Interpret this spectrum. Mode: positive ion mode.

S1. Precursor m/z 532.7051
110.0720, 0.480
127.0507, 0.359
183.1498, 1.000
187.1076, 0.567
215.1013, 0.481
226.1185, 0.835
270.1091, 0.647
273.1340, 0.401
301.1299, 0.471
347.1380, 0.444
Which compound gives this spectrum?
No confident match or formula. RT = 2.8 min

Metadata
Species: Acinonyx jubatus
Acquired on: maXis
Material: feces
Health: healthy
Treatment: pre-transition diet
Study: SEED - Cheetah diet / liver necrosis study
Tags: cheetah, liver, diet, food, fecal
